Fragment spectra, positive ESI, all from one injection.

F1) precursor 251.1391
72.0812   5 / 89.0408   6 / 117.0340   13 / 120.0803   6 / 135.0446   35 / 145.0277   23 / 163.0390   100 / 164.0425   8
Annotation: Main product ions: 163.0390 C9H7O3+, 135.0446 C8H7O2+, 117.0340 C8H5O+. [M+H]+ of C13H18N2O3, probably Caffeoyl putrescin, NCCCCNC(=O)C=Cc1ccc(O)c(O)c1. Class: Cinnamic acids and derivatives. Estimated probability 0.88. RT 33 s.
Structure candidates for C13H18N2O3 [M+H]+, most likely first: Caffeoyl putrescin, NCCCCNC(=O)C=Cc1ccc(O)c(O)c1 (0.88); none of these (0.12)

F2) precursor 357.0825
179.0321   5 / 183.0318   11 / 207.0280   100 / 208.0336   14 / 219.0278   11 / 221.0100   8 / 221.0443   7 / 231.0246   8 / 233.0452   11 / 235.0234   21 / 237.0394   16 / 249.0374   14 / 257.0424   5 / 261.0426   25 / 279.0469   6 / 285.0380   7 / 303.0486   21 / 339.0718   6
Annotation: Candidate ion formulas, none certain: C12H19N2NaO7P+, score 0.60. The first would be C12H19N2O7P as [M+Na]+. Assuming C12H19N2NaO7P+: assigned ions: 339.0718 C12H17N2NaO6P+, 261.0426 C12H10N2O3P+, 179.0321 C7H8NaO4+. RT 40 s.

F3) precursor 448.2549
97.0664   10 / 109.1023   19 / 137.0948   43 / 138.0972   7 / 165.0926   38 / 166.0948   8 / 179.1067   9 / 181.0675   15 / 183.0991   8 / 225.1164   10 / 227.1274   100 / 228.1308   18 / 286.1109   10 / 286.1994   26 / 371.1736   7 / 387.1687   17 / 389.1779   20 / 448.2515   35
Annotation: Not annotated. RT 196 s.

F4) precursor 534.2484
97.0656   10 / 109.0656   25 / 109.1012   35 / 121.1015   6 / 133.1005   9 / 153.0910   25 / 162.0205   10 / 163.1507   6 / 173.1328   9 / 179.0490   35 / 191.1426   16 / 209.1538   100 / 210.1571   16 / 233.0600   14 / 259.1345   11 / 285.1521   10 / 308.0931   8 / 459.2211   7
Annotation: Main product ions: 209.1538 C13H21O2+, 153.0910 C9H13O2+, 109.1012 C8H13+, 109.0656 C7H9O+. C23H40N3O9S+; most likely C23H39N3O9S as [M+H]+. No structure assigned. Class: Carboxylic acids and derivatives. Estimated probability 0.87. RT 200 s.

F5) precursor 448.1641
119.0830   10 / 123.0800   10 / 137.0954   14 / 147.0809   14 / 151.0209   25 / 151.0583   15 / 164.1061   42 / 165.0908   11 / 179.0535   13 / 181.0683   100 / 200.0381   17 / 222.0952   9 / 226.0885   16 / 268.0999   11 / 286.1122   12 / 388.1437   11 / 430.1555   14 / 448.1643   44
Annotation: Losses from the precursor: C2H4O2 to 388.1437, C6H10O5 to 286.1122, C6H12O6 to 268.0999. RT 203 s.

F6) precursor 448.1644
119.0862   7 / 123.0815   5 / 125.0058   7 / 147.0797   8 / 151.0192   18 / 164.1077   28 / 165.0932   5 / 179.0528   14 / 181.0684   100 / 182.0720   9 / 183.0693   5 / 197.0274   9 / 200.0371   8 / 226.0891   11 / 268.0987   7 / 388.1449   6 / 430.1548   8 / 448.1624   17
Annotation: Small ions: 164.1077 C10H14NO+, 119.0862 C9H11+. RT 206 s.

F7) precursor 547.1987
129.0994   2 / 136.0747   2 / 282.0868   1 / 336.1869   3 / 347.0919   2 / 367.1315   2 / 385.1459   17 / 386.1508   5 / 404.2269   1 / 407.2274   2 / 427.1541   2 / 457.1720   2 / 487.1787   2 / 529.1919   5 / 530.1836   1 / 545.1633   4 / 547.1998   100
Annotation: Losses from the precursor: C2H4O2 to 487.1787, C6H10O5 to 385.1459. Ion formula probably C22H36NaO14+. This scan alone may not settle the call. Estimated probability 0.78. RT 212 s.

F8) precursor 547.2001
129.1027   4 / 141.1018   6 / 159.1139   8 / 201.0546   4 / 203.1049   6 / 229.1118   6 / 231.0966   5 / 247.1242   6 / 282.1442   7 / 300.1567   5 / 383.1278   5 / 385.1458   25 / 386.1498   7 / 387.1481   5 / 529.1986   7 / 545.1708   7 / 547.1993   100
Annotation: Losses from the precursor: C6H10O5 to 385.1458. Small ions: 129.1027 C6H13N2O+. RT 214 s.

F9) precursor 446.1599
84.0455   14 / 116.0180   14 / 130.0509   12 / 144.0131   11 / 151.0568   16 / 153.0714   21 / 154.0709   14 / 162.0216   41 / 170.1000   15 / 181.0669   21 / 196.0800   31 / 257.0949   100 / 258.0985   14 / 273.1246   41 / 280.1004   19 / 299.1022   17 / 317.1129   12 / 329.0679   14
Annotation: No confident match or formula. RT 215 s.

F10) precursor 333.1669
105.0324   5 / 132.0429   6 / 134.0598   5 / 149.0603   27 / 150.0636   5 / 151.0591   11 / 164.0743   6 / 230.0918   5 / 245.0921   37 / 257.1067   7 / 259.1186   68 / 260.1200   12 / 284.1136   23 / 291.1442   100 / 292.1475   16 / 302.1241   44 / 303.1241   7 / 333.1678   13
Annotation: Losses from the precursor: CH5N to 302.1241. Main product ions: 302.1241 C14H16N5O3+, 291.1442 C14H19N4O3+, 259.1186 C13H15N4O2+, 245.0921 C13H13N2O3+. C15H21N6O3+; most likely C15H20N6O3 as [M+H]+. No structure assigned. Estimated probability 0.70. RT 218 s.

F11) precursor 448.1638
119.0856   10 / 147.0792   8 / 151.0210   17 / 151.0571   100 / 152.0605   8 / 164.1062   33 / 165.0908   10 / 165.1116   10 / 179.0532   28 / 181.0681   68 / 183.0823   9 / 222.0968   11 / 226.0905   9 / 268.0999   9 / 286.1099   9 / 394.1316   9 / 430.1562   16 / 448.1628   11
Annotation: Small ions: 119.0856 C9H11+. RT 221 s.

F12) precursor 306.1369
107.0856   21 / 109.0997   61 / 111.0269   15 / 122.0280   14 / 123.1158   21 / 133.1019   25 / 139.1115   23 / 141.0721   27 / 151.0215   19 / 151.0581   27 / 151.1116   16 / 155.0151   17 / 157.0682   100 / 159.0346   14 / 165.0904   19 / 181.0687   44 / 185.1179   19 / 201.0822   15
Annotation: C13H24NO5S+; most likely C13H23NO5S as [M+H]+. No structure assigned. Class: Carboxylic acids and derivatives. This scan alone may not settle the call. Estimated probability 0.83. RT 235 s.
Structure candidates for C13H23NO5S [M+H]+, most likely first: CCCCCC(=O)CC(CC(=O)O)SCC(N)C(=O)O (in silico) (0.15); none of these (0.85)

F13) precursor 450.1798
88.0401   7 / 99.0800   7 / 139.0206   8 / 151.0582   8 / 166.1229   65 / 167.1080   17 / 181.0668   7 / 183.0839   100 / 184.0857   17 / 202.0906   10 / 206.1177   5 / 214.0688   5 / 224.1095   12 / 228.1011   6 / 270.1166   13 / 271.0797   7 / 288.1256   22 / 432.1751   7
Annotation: Losses from the precursor: C6H10O5 to 288.1256, C6H12O6 to 270.1166. Small ions: 166.1229 C10H16NO+, 88.0401 C3H6NO2+. RT 238 s.

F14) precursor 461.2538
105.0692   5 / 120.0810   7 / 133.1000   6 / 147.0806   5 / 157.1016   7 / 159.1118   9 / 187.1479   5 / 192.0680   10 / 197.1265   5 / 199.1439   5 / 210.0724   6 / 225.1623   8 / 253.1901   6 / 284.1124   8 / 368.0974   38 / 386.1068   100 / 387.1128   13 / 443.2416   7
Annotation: Small ions: 157.1016 C12H13+, 120.0810 C8H10N+. RT 253 s.

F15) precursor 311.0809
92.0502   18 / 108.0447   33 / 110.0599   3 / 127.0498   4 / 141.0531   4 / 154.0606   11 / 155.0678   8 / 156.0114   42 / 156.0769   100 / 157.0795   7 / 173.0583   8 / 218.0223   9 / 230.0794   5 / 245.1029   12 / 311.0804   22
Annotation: Main product ions: 156.0769 C6H10N3O2+, 156.0114 C6H6NO2S+, 108.0447 C6H6NO+, 92.0502 C6H6N+. [M+H]+ of C12H14N4O4S, probably Sulfadimethoxine, COc1cc(NS(=O)(=O)c2ccc(N)cc2)nc(OC)n1. Estimated probability 0.79. RT 262 s.
Structure candidates for C12H14N4O4S [M+H]+, most likely first: Sulfadimethoxine, COc1cc(NS(=O)(=O)c2ccc(N)cc2)nc(OC)n1 (0.79); sulphamoprine, COc1cc(OC)nc(NS(=O)(=O)c2ccc(N)cc2)n1 (0.09); Sulfadoxine, COc1ncnc(NS(=O)(=O)c2ccc(N)cc2)c1OC (0.05); none of these (0.07)

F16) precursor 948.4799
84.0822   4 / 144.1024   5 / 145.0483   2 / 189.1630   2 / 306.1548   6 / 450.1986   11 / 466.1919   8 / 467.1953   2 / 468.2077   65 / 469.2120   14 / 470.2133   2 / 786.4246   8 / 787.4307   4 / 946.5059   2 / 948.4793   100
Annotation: Losses from the precursor: C6H10O5 to 786.4246. Small ions: 144.1024 C7H14NO2+. RT 267 s.

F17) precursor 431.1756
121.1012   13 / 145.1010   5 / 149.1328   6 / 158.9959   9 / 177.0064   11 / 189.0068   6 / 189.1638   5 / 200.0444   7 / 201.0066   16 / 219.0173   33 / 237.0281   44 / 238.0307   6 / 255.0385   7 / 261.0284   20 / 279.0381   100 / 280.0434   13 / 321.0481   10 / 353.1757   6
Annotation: Small ions: 149.1328 C11H17+, 121.1012 C9H13+. RT 275 s.

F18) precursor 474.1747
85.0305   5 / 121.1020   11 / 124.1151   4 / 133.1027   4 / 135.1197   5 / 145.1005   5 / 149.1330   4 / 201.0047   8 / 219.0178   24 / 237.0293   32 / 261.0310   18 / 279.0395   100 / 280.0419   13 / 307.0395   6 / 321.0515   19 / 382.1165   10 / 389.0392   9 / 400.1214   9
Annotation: Small ions: 145.1005 C11H13+, 121.1020 C9H13+. RT 278 s.

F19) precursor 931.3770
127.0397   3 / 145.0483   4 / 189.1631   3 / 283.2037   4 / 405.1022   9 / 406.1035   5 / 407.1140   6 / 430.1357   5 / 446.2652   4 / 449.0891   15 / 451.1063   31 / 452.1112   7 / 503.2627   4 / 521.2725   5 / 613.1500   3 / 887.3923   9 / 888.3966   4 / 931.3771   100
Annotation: Main product ions: 887.3923 C40H64NaO20+, 451.1063 C15H24NaO14+. Ion formula probably C41H64NaO22+. Estimated probability 0.69. RT 286 s.

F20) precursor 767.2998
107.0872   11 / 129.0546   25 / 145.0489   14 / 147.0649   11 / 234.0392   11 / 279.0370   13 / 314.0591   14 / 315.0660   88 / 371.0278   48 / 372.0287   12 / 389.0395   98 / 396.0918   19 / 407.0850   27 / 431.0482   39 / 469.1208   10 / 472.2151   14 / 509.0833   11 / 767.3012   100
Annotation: Small ions: 129.0546 C6H9O3+. RT 289 s.

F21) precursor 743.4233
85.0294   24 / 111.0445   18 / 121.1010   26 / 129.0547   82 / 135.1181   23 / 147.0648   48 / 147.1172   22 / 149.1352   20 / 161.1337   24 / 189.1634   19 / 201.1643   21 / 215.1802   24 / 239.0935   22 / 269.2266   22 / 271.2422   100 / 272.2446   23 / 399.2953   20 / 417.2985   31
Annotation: C38H63O14+; most likely C38H62O14 as [M+H]+. No structure assigned. Class: Prenol lipids. Estimated probability 0.77. RT 299 s.

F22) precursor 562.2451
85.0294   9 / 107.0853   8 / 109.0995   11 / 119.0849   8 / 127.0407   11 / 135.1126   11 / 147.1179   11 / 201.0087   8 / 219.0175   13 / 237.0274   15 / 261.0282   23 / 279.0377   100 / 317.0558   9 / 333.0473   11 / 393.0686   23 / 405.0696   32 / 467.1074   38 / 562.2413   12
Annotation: Small ions: 135.1126 C5H15N2O2+, 119.0849 C9H11+, 107.0853 C8H11+. RT 300 s.

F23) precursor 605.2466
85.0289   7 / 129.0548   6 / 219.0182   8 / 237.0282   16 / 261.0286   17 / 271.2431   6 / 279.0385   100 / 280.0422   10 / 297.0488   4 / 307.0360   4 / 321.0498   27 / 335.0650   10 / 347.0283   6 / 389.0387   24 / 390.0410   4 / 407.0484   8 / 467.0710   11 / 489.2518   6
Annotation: Small ions: 129.0548 C6H9O3+, 85.0289 C4H5O2+. RT 301 s.

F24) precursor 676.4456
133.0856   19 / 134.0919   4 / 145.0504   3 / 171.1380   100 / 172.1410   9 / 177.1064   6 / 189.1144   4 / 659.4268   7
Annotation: C31H66NO14+; most likely C31H62O14 as [M+NH4]+. No structure assigned. This scan alone may not settle the call. Estimated probability 0.91. RT 354 s.
Structure candidates for C31H62O14 [M+NH4]+, most likely first: CCCCCCCC(=O)OCCOCCOCCOCCOCCOCCOCC(O)COCCOCCOCCOCCO (in silico) (0.10); CCCCCCCC(=O)OCCOCCOCCOCCOCCOCCOCCOCCOCCOCCOCC(O)CO (in silico) (0.04); CCCCCCCC(=O)OCCOCCOCCOCCOCCOCCOCCOCC(O)COCCOCCOCCO (in silico) (0.03); none of these (0.83)

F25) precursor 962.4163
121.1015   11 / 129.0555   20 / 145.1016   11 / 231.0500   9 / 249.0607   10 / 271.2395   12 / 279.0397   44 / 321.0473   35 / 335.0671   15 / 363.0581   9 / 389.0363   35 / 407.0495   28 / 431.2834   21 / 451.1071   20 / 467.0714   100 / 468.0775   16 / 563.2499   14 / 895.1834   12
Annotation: Small ions: 145.1016 C11H13+, 129.0555 C6H9O3+, 121.1015 C9H13+. RT 355 s.

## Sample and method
Source given for the study: food metagenome
MS platform: maXis
Method: dilution 1x
Material: red bell pepper
Study: GFOP - subsets - Qemistree
Keywords: food, global foodomics
